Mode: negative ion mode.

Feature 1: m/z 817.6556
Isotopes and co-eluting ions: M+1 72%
127.0760,512[C7H11O2-] 220.7581,256 257.1410,1000 281.2495,779[C18H33O2-] 295.2642,627[C19H35O2-] 539.3984,393 553.4122,642[C32H57O7-] 594.5856,329.
Call: Tentative composition C50H89O8-. Estimated probability 0.62. It comes off at 18.7 min. CE 30.

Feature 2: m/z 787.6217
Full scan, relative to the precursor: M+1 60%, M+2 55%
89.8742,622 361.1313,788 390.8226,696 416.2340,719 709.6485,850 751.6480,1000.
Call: Tentative composition C46H88ClO7-. This ion alone may not settle the call. It comes off at 18.2 min. CE 30.

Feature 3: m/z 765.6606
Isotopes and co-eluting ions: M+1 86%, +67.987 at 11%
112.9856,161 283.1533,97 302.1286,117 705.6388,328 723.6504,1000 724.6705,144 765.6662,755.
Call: Losses from the precursor: C2H2O to 723.6504, C2H4O2 to 705.6388. It comes off at 18.4 min. CE 30.

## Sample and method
Organism or sample type: Caenorhabditis elegans
Instrument: Thermo Orbitrap ID-X Tribrid
Preparation in this study: ~5,000 day 1 adult worms, Folch extraction with LipidSplash standards; reversed phase C18 UHPLC (Accucore), Orbitrap ID-X, positive and negative ESI, data-dependent MS2.
Study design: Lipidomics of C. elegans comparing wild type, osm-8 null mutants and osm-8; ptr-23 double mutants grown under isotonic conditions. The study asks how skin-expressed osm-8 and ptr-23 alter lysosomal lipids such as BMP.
Medium: NGM plates with OP50, 51 mM NaCl
Genotype: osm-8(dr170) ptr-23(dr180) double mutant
Time: day 1 adult
Method: negative mode lipidomics, C18
Material: whole worms (day 1 adults)
Project: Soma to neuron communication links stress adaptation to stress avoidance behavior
